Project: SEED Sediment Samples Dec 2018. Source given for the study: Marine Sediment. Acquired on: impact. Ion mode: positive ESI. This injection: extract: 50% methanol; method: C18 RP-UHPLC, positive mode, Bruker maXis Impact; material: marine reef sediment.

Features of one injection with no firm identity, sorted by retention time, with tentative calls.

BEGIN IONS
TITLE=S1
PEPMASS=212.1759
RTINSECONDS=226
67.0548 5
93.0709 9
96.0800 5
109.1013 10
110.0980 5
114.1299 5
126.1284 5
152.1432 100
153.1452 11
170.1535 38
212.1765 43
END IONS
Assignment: Likely formula C11H21N3O ([M+H]+, ion C11H22N3O+).
Fragment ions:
67.0548 = C5H7+
96.0800 = C6H10N+
109.1013 = C8H13+
126.1284 = C8H16N+ loss of C3H6N2O
152.1432 = C10H18N+ loss of CH4N2O
170.1535 = C10H20NO+ loss of CH2N2
212.1765 = precursor
Chance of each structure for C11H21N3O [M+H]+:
6-epi-monanchorin, CCCCCC1OC2CCC1NC(=N)N2: 41%
5-pentyl-9-oxa-2,4-diazabicyclo[4.2.1]non-2-en-3-amine, CCCCCC1N=C(N)NC2CCC1O2: 13%
not listed: 46%

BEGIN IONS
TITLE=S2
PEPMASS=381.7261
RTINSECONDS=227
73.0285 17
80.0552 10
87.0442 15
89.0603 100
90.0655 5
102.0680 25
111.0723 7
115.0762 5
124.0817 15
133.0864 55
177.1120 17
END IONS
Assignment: Low-mass fragments fit 87.0442 C4H7O2+, 73.0285 C3H5O2+. Formula: undetermined. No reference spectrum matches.

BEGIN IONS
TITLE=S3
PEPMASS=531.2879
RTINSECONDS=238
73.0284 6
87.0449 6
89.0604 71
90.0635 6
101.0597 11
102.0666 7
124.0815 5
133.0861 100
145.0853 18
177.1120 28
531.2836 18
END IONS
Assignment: Low-mass fragments fit 145.0853 C7H13O3+, 133.0861 C6H13O3+, 101.0597 C5H9O2+, 73.0284 C3H5O2+. Possible markers: 133.0861 (polyethylene glycol unit). Formula: undetermined. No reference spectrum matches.

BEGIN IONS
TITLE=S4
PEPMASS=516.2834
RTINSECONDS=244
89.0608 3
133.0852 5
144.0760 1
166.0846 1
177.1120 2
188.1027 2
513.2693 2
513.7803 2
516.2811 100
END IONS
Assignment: Ion formula probably C22H46NO10S+. This scan alone may not settle the call.

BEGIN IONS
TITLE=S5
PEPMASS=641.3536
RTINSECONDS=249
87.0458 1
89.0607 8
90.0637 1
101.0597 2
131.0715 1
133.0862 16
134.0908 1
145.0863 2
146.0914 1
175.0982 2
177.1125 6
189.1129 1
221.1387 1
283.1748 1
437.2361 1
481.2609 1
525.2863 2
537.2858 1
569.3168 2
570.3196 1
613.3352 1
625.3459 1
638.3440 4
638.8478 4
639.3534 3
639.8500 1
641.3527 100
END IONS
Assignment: Low-mass fragments fit 145.0863 C7H13O3+, 133.0862 C6H13O3+, 101.0597 C5H9O2+. Possible markers: 133.0862 (polyethylene glycol unit). Formula: undetermined. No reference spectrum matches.

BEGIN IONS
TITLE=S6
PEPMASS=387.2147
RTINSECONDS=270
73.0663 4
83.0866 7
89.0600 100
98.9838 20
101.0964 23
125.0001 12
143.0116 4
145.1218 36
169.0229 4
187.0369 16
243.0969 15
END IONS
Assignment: Likely bis[2-(2-butoxyethoxy)ethyl] hydrogen phosphate, CCCCOCCOCCOP(=O)(O)OCCOCCOCCCC (C16H35O8P, [M+H]+). Likely class: Organic phosphoric acids and derivatives.
Fragment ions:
89.0600 = C4H9O2+
98.9838 = H4O4P+
101.0964 = C6H13O+ from *CCOCCCC
125.0001 = C2H6O4P+
145.1218 = C8H17O2+ from *CCOCCOCCCC
187.0369 = C4H12O6P+
Chance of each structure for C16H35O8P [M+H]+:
bis[2-(2-butoxyethoxy)ethyl] hydrogen phosphate, CCCCOCCOCCOP(=O)(O)OCCOCCOCCCC: 70%
not listed: 30%

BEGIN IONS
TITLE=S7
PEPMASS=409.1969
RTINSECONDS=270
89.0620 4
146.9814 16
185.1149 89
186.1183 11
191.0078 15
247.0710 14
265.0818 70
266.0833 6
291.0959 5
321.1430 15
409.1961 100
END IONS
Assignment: Tentatively bis[2-(2-butoxyethoxy)ethyl] hydrogen phosphate, CCCCOCCOCCOP(=O)(O)OCCOCCOCCCC (C16H35O8P, [M+Na]+). Likely class: Organic phosphoric acids and derivatives.
Fragment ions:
146.9814 = C2H5NaO4P+
185.1149 = C8H18NaO3+
191.0078 = C4H9NaO5P+
247.0710 = C8H17NaO5P+
265.0818 = C8H19NaO6P+
291.0959 = C10H21NaO6P+
321.1430 = C12H27NaO6P+ loss of C4H8O2
409.1961 = precursor
Chance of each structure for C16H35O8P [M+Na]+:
bis[2-(2-butoxyethoxy)ethyl] hydrogen phosphate, CCCCOCCOCCOP(=O)(O)OCCOCCOCCCC: 69%
not listed: 31%

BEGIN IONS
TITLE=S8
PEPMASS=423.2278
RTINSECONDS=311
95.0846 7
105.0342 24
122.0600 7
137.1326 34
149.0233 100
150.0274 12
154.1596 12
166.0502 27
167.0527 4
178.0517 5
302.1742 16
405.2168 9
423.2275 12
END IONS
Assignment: Likely formula C25H30N2O4 ([M+H]+, ion C25H31N2O4+). Likely class: Benzene and substituted derivatives.
Fragment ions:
95.0846 = C7H11+
105.0342 = C7H5O+
122.0600 = C7H8NO+
137.1326 = C10H17+
149.0233 = C8H5O3+
154.1596 = C10H20N+
166.0502 = C8H8NO3+
302.1742 = C18H24NO3+
405.2168 = C25H29N2O3+ loss of H2O
423.2275 = precursor

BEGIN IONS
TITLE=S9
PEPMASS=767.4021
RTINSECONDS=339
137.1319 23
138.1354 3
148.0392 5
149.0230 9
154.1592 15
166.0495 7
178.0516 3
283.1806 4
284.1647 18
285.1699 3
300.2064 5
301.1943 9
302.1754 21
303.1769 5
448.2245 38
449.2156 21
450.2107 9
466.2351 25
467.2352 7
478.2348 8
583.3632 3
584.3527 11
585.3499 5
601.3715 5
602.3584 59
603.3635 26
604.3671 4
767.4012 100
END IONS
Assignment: Likely formula C44H54N4O8 ([M+H]+, ion C44H55N4O8+).
Fragment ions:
137.1319 = C10H17+
148.0392 = C8H6NO2+
149.0230 = C8H5O3+
154.1592 = C10H20N+
166.0495 = C8H8NO3+
283.1806 = C18H23N2O+
284.1647 = C18H22NO2+
300.2064 = C18H26N3O+
301.1943 = C23H25+
302.1754 = C18H24NO3+
449.2156 = C24H33O8+
450.2107 = C23H32NO8+
584.3527 = C41H46NO2+
602.3584 = C36H48N3O5+
767.4012 = precursor

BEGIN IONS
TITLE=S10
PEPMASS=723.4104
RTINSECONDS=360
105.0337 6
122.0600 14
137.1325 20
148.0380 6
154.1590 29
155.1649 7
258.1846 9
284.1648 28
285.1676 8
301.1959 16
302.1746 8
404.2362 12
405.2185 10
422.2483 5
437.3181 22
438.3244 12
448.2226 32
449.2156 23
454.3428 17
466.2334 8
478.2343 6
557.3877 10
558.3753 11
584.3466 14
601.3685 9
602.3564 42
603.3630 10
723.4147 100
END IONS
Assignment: Likely formula C43H54N4O6 ([M+H]+, ion C43H55N4O6+).
Fragment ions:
105.0337 = C7H5O+
122.0600 = C7H8NO+
137.1325 = C10H17+
148.0380 = C6H4N4O+•
154.1590 = C10H20N+
258.1846 = C17H24NO+
284.1648 = C18H22NO2+
302.1746 = C18H24NO3+
404.2362 = C30H30N+
405.2185 = C28H27N3+•
422.2483 = C30H32NO+
437.3181 = C33H41+
438.3244 = C28H42N2O2+•
448.2226 = C26H30N3O4+
454.3428 = C28H44N3O2+
466.2334 = C26H32N3O5+
557.3877 = C40H49N2+
584.3466 = C36H46N3O4+
602.3564 = C36H48N3O5+
723.4147 = precursor

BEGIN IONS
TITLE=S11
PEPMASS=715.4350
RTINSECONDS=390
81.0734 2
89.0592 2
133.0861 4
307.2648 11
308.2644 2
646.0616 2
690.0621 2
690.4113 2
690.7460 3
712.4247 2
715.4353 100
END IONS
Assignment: Low-mass fragments fit 133.0861 C6H13O3+, 89.0592 C4H9O2+. Possible markers: 133.0861 (polyethylene glycol unit), 89.0592 (polyethylene glycol unit). Formula: undetermined. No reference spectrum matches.

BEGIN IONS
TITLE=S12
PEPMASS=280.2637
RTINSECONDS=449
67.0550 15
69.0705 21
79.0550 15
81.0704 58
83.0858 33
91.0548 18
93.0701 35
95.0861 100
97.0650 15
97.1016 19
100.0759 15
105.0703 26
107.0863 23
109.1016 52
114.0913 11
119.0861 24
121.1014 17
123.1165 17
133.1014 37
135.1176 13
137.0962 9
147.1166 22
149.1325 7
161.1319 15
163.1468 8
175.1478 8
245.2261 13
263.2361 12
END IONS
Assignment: A weak lead: FA 18:2 amide, C18H33NO, [M+H]+.
Fragment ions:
67.0550 = C5H7+
69.0705 = C5H9+
79.0550 = C6H7+
81.0704 = C6H9+
83.0858 = C6H11+
91.0548 = C7H7+
93.0701 = C7H9+
95.0861 = C7H11+
97.0650 = C6H9O+
97.1016 = C7H13+
100.0759 = C5H10NO+
105.0703 = C8H9+
107.0863 = C8H11+
109.1016 = C8H13+
114.0913 = C6H12NO+
119.0861 = C9H11+
121.1014 = C9H13+
123.1165 = C9H15+
133.1014 = C10H13+
135.1176 = C10H15+
137.0962 = C9H13O+
147.1166 = C11H15+
149.1325 = C11H17+
245.2261 = C18H29+ loss of H2O + NH3
263.2361 = C18H31O+ loss of NH3

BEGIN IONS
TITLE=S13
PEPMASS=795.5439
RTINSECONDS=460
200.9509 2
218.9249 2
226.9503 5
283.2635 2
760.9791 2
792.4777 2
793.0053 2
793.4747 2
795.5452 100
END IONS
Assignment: Ion formula probably C39H80NaO14+. Another ion of the same compound would help confirm this.

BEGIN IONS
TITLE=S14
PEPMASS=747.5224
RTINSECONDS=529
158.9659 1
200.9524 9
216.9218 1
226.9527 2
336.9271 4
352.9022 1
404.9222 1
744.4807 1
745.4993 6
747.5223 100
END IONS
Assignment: Ion formula probably C38H76NaO12+. This scan alone may not settle the call.

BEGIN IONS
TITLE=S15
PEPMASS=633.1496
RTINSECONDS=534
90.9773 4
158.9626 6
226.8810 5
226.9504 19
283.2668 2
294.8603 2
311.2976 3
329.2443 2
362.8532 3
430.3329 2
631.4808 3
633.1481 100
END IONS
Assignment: Ion formula probably C33H31Cl2N4O3S+. This scan alone may not settle the call.

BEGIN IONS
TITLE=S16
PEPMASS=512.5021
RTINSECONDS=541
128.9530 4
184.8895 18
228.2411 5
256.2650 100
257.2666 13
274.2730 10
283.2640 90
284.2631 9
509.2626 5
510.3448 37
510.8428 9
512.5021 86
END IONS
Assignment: Ion formula C32H66NO3+; adduct and structure open. This scan alone may not settle the call.

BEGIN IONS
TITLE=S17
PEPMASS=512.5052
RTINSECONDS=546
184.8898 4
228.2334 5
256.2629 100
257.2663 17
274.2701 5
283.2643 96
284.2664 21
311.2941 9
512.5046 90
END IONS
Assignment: Ion formula C32H66NO3+; adduct and structure open. This scan alone may not settle the call.

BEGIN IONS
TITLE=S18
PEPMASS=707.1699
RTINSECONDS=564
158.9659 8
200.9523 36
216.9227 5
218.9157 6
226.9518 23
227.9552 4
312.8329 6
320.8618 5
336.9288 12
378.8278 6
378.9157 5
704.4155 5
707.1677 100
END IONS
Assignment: Likely siloxane background ion. This scan alone may not settle the call.

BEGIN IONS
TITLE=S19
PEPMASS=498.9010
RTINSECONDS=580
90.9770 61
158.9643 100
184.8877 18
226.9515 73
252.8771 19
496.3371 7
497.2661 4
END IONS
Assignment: Likely salt cluster ion: C7H3O10F6Na6+.
